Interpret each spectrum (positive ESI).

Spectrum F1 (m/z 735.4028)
185.1643 (26, C10H21N2O+), 211.1426 (29), 213.1582 (35), 217.1331 (77, C13H17N2O+), 245.1274 (100), 263.1382 (25), 277.1631 (24), 326.2051 (42), 360.1896 (74), 523.2510 (28)
Interpretation: C39H55N6O8+; most likely C39H54N6O8 as [M+H]+. No structure assigned. This scan alone may not settle the call. RT = 4.0 min.
Candidates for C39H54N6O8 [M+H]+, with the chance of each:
  0.31 CC(C)CC(N)C(=O)NC(C(=O)NC(Cc1ccc(O)cc1)C(=O)N1CCCC1C(=O)NC(Cc1ccccc1)C(=O)N1CCCC1C(=O)O)C(C)C
  0.69 none of these

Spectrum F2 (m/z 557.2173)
195.0609 (29, C8H12NaO4+), 264.1115 (40), 281.0975 (76), 292.1055 (18), 299.1086 (37), 367.1332 (48, C16H24NaO8+), 385.1424 (30), 453.1714 (22), 471.1801 (21, C20H32NaO11+ loss of C4H6O2), 557.2169 (100, C24H38NaO13+ (precursor))
Interpretation: Likely CC(O)CC(=O)OC(C)CC(=O)OC(C)CC(=O)OC(C)CC(=O)OC(C)CC(=O)OC(C)CC(=O)O (C24H38O13, [M+Na]+). Likely class: Carboxylic acids and derivatives. This scan alone may not settle the call. RT = 5.0 min.
Candidates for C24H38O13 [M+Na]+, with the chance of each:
  0.71 CC(O)CC(=O)OC(C)CC(=O)OC(C)CC(=O)OC(C)CC(=O)OC(C)CC(=O)OC(C)CC(=O)O
  0.29 none of these

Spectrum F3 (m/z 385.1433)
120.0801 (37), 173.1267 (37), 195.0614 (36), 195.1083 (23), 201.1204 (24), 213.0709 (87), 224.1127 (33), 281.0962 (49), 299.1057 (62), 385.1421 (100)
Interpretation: Ranked ion formulas (unconfirmed): C17H25N2O6S+ (89% of fragment height). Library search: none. RT = 4.1 min

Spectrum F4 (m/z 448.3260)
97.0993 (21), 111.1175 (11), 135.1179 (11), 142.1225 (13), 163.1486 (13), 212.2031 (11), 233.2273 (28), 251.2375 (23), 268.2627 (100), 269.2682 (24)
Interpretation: Precursor loses C6H12O6 to 268.2627. Ranked ion formulas (unconfirmed): C23H46NO7+ (86% of fragment height); C30H42NO2+ (86% of fragment height). Assuming C23H46NO7+: fragments: 268.2627 C17H34NO+, 251.2375 C17H31O+, 233.2273 C17H29+, 212.2031 C13H26NO+, 163.1486 C12H19+, 135.1179 C10H15+, 111.1175 C8H15+, 97.0993 C7H13+. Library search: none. RT = 5.2 min

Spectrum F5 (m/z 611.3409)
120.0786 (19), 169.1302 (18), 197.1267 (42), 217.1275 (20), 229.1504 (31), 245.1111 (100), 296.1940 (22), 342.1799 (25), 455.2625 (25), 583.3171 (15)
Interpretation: No confident formula. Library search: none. RT = 4.2 min

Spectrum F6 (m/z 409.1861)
167.0601 (8, C11H7N2+), 185.0708 (18, C11H9N2O+), 195.0563 (9, C12H7N2O+), 206.1530 (5, C13H20NO+), 213.0663 (12, C12H9N2O2+), 248.1188 (11, C16H14N3+), 266.1284 (100, C16H16N3O+), 267.1322 (17), 294.1196 (3)
Interpretation: [M+H]+ of C22H24N4O4; a weak lead is CC(C)C(NC(=O)c1cc2c(cn1)[nH]c1ccccc12)C(=O)N1CCCC1C(=O)O or something close to it. RT = 5.5 min.
Candidates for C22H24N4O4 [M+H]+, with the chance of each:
  0.62 CC(C)C(NC(=O)c1cc2c(cn1)[nH]c1ccccc12)C(=O)N1CCCC1C(=O)O
  0.38 none of these

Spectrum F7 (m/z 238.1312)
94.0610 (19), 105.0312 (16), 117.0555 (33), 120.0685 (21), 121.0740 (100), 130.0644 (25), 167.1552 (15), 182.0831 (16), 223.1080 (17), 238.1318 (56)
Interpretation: The ion is C15H16N3+. This scan alone may not settle the call. Some main peaks are unassigned, so the spectrum may be mixed. RT = 4.7 min

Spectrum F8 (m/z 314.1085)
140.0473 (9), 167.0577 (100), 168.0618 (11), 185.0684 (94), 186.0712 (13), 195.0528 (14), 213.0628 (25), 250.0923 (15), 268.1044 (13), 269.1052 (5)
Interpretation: Precursor loses CH2O2 to 268.1044, CH2O2 + H2O to 250.0923, C5H7NO3 to 185.0684. No confident formula. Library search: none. RT = 4.6 min

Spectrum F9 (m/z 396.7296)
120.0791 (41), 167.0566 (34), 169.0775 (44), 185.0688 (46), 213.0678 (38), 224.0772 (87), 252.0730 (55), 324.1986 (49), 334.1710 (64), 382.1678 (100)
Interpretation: No confident formula. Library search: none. RT = 4.3 min

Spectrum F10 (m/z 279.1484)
91.0544 (6, C7H7+), 117.0683 (7, C9H9+), 130.0663 (6, C9H8N+), 143.0736 (15), 144.0810 (100, C10H10N+), 145.0835 (14), 149.0221 (5), 201.0469 (10), 218.1568 (4), 277.1346 (4)
Interpretation: Tentatively N-[2-(1H-indol-3-yl)ethyl]-2-phenylacetamide, O=C(Cc1ccccc1)NCCc1c[nH]c2ccccc12 (C18H18N2O, [M+H]+). This scan alone may not settle the call. RT = 5.1 min.
Candidates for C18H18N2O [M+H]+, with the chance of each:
  0.65 N-[2-(1H-indol-3-yl)ethyl]-2-phenylacetamide, O=C(Cc1ccccc1)NCCc1c[nH]c2ccccc12
  0.35 none of these

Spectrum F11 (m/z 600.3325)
126.0517 (5), 229.1521 (6), 241.1511 (10, C7H21N4O5+), 263.1361 (86), 264.1393 (16), 296.0998 (13), 324.0940 (7, C12H14N5O6+), 360.1878 (100), 361.1904 (29), 459.2523 (5)
Interpretation: C31H46N5O7+; most likely C31H45N5O7 as [M+H]+. No structure assigned. This scan alone may not settle the call. RT = 4.2 min

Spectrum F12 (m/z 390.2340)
120.0796 (24, C8H10N+), 132.0796 (44, C9H10N+), 171.1135 (6, C8H15N2O2+), 188.1414 (100), 189.1459 (9), 217.1657 (6), 231.1457 (17), 245.1624 (23), 273.1564 (9), 277.1509 (55)
Interpretation: Tentative composition C21H32N3O4+. RT = 4.2 min

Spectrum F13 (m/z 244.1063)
144.0803 (37, C10H10N+), 145.0842 (7), 171.0919 (6, C11H11N2+ loss of C2H3NO2), 182.0712 (11, C11H8N3+ loss of C2H6O2), 183.0755 (6), 196.0855 (18, C12H10N3+ loss of CH4O2), 197.0942 (100), 198.0981 (21), 226.0959 (35, C13H12N3O+ loss of H2O), 227.0976 (7)
Interpretation: C13H14N3O2+; most likely C13H13N3O2 as [M+H]+. No structure assigned. RT = 5.0 min

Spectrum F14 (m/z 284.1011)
140.0487 (12, C10H6N+), 167.0590 (100, C11H7N2+), 168.0621 (15), 185.0696 (82, C11H9N2O+ loss of C4H5NO2), 186.0727 (9), 195.0535 (11, C12H7N2O+ loss of C3H7NO2), 213.0638 (18, C12H9N2O2+ loss of C3H5NO), 214.0664 (4), 238.0948 (21), 239.0989 (4)
Interpretation: Tentatively 2-(9H-pyrido[3,4-b]indole-3-carbonylamino)propanoic acid, CC(NC(=O)c1cc2c(cn1)[nH]c1ccccc12)C(=O)O (C15H13N3O3, [M+H]+). Likely class: Indoles and derivatives. RT = 4.9 min.
Candidates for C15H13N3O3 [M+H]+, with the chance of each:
  0.51 2-(9H-pyrido[3,4-b]indole-3-carbonylamino)propanoic acid, CC(NC(=O)c1cc2c(cn1)[nH]c1ccccc12)C(=O)O
  0.08 CC(NC(=O)c1nccc2c1[nH]c1ccccc12)C(=O)O (in silico)
  0.41 none of these

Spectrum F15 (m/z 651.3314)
167.0808 (9, C8H11N2O2+), 184.1061 (11), 195.0756 (8, C9H11N2O3+), 212.1022 (43, C9H14N3O3+), 213.1053 (6), 229.1540 (100, C11H21N2O3+), 230.1562 (9), 309.1435 (14), 343.1947 (6), 440.2479 (21)
Interpretation: C30H47N6O10+; most likely C30H46N6O10 as [M+H]+. No structure assigned. This scan alone may not settle the call. RT = 4.0 min

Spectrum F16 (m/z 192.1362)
91.0538 (97, C7H7+), 103.0535 (20, C8H7+ loss of C4H11NO), 105.0693 (52, C8H9+ loss of C4H9NO), 109.0642 (12, C7H9O+ loss of C5H9N), 119.0479 (100, C8H7O+ loss of C4H11N), 120.0531 (16), 130.0626 (21), 132.0799 (14, C9H10N+ loss of C3H8O), 188.0127 (14), 192.1350 (13)
Interpretation: C12H18NO+; most likely C12H17NO as [M+H]+. No structure assigned. This scan alone may not settle the call. RT = 4.8 min.
Candidates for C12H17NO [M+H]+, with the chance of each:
  0.20 DEET, CCN(CC)C(=O)c1cccc(C)c1
  0.80 none of these

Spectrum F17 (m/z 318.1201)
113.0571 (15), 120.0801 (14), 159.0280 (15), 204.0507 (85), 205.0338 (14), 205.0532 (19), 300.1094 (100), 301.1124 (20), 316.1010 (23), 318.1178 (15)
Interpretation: Precursor loses H2O to 300.1094. No confident formula. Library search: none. RT = 4.2 min

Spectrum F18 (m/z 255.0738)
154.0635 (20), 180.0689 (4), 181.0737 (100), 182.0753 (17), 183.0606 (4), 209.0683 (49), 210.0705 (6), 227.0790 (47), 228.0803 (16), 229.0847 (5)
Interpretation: Tentative composition C14H11N2O3+. RT = 4.7 min

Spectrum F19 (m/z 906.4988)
110.0710 (5, C5H8N3+), 412.1898 (7), 464.1872 (4), 481.2120 (9), 609.2701 (17), 610.2713 (7), 632.3719 (6), 888.4894 (4, C41H66N11O11+ loss of H2O), 889.4754 (4, C41H65N10O12+ loss of NH3), 906.4999 (100, C41H68N11O12+ (precursor))
Interpretation: [M+H]+ of C41H67N11O12; a weak lead is CC(C)CCCCCCCCCC(=O)NC(C(=O)NCC(=O)NC(C)C(=O)NC1COC(=O)C(CCC(N)=O)NC(=O)C(CCC(N)=O)NC(=O)C(Cc2cnc[nH]2)NC1=O)C(C)O or something close to it. Likely class: Peptidomimetics. RT = 5.0 min

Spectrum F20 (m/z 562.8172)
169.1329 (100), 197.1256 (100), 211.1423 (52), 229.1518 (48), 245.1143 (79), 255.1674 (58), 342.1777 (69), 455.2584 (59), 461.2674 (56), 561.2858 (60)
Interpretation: No confident formula. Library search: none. RT = 4.1 min

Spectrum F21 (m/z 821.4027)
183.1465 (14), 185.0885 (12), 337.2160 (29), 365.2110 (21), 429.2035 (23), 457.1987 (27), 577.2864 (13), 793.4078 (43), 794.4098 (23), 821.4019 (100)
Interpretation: Precursor loses CO to 793.4078. No confident formula. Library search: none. RT = 4.5 min

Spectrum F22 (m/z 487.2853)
86.0978 (32, C5H12N+), 116.0697 (58, C5H10NO2+), 132.0792 (49, C9H10N+), 155.0786 (31), 188.1402 (100, C8H18N3O2+), 215.1374 (71, C10H19N2O3+), 229.1506 (45), 263.1355 (40, C9H19N4O5+), 273.1562 (32, C11H21N4O4+), 374.2032 (39)
Interpretation: C26H39N4O5+; most likely C26H38N4O5 as [M+H]+. No structure assigned. This scan alone may not settle the call. RT = 4.2 min

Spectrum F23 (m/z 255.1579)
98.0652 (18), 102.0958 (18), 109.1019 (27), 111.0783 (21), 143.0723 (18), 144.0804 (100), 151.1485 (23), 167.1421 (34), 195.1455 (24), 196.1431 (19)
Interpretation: Tentative composition C14H23O4+. This scan alone may not settle the call. Some main peaks are unassigned, so the spectrum may be mixed. RT = 5.2 min

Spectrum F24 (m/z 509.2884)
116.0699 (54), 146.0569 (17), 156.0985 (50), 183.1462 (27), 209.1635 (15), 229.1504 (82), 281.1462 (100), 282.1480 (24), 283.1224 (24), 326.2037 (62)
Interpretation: By mass alone: 116.0699 C5H10NO2+. No confident formula. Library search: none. RT = 4.6 min

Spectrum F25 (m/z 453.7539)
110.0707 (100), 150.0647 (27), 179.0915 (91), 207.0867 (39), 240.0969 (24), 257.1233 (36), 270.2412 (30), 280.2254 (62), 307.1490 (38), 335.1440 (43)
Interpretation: No confident formula. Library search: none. RT = 5.0 min

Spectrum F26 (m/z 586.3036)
195.1143 (10, C10H15N2O2+), 199.1034 (8, C4H15N4O5+), 209.1621 (31, C7H21N4O3+), 229.1521 (12, C11H21N2O3+), 237.1568 (10, C8H21N4O4+), 263.1349 (24, C9H19N4O5+), 312.1869 (100, C10H26N5O6+), 313.1896 (18), 360.1856 (22), 384.2057 (8)
Interpretation: C26H44N5O10+; most likely C26H43N5O10 as [M+H]+. No structure assigned. RT = 4.2 min

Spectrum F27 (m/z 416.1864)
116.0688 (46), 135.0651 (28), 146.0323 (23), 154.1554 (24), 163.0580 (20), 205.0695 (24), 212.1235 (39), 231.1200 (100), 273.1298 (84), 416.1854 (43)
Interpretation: By mass alone: 116.0688 C5H10NO2+. No confident formula. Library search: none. RT = 4.4 min

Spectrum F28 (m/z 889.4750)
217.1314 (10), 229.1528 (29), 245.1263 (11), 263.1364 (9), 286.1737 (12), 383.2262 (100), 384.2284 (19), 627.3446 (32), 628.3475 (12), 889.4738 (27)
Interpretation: [M+H]+ of C46H64N8O10; a weak lead is CCC(C)C(NC(=O)C1CCCN1C(=O)CNC(=O)C1CCCN1C(=O)C(Cc1ccccc1)NC(=O)C1CCCN1C(=O)C(Cc1ccc(O)cc1)NC(=O)C(N)C(C)C)C(=O)O or something close to it. Likely class: Carboxylic acids and derivatives. RT = 4.1 min.
Candidates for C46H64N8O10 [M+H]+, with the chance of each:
  0.38 CCC(C)C(NC(=O)C1CCCN1C(=O)CNC(=O)C1CCCN1C(=O)C(Cc1ccccc1)NC(=O)C1CCCN1C(=O)C(Cc1ccc(O)cc1)NC(=O)C(N)C(C)C)C(=O)O
  0.62 none of these

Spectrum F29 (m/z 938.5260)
110.0707 (20, C5H8N3+), 266.1231 (7), 353.1552 (5), 426.2076 (12), 513.2371 (6), 641.2944 (8), 650.3855 (7), 667.4083 (6), 778.4424 (10), 938.5249 (100, C42H72N11O13+ (precursor))
Interpretation: C42H72N11O13+; most likely C42H71N11O13 as [M+H]+. No structure assigned. Likely class: Polypeptides. RT = 5.1 min.
Candidates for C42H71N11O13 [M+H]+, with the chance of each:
  0.10 CCCCCCCCCCCCCC(=O)NC(CO)C(=O)NCC(=O)NC(C)C(=O)NC(CO)C(=O)NC(Cc1cnc[nH]1)C(=O)NC(CCC(N)=O)C(=O)NC(CCC(N)=O)C(=O)OC (in silico)
  0.90 none of these

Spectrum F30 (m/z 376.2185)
91.0531 (12, C7H7+), 106.0639 (30, C7H8N+), 118.0633 (23), 174.1260 (100, C12H16N+), 175.1291 (18), 217.1312 (33), 231.1475 (33, C14H19N2O+), 259.1412 (8), 263.1367 (35, C14H19N2O3+), 264.1385 (10)
Interpretation: Tentative composition C20H30N3O4+. This scan alone may not settle the call. RT = 4.2 min

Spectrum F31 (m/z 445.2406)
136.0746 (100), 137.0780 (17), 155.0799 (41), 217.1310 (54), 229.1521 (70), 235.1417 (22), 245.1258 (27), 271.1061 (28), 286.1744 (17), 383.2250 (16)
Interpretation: No confident formula. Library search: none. RT = 4.1 min

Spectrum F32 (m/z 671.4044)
217.1326 (31, C13H17N2O+), 229.1517 (49), 245.1246 (25, C9H17N4O4+), 263.1393 (23, C14H19N2O3+), 300.1477 (29), 326.2017 (25, C11H28N5O6+), 360.1873 (28, C14H26N5O6+), 376.2179 (30), 473.2697 (100), 474.2699 (31, C24H36N5O5+)
Interpretation: C35H55N6O7+; most likely C35H54N6O7 as [M+H]+. No structure assigned. This scan alone may not settle the call. RT = 4.2 min.
Candidates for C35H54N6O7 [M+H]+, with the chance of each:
  0.09 CC(C)CC(NC(=O)C(Cc1ccccc1)NC(=O)C1CCCN1C(=O)C1CCCN1C(=O)C(NC(=O)C(N)C(C)C)C(C)C)C(=O)O
  0.03 CC(C)CC(NC(=O)C1CCCN1C(=O)C(Cc1ccccc1)NC(=O)C1CCCN1C(=O)C(NC(=O)C(N)C(C)C)C(C)C)C(=O)O (in silico)
  0.88 none of these

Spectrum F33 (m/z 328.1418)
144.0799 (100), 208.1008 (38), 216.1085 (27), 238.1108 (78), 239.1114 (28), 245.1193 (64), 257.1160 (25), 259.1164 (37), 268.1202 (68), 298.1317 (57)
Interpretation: Precursor loses CH2O to 298.1317, C2H4O2 to 268.1202. No confident formula. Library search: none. RT = 5.2 min

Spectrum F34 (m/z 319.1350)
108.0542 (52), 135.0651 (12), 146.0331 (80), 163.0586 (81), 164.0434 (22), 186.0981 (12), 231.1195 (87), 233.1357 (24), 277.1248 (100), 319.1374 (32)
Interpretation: Precursor loses C2H2O to 277.1248, C3H2O3 to 233.1357. No confident formula. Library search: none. RT = 4.4 min

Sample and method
Source given for the study: environmental samples
MS platform: maXis
Study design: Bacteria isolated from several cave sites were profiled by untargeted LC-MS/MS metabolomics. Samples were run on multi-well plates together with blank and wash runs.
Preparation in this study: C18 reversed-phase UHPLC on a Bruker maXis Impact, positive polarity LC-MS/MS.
Material: bacterial isolate
Setting: cave
Data set: Cave Bacteria Metabolic Profiling
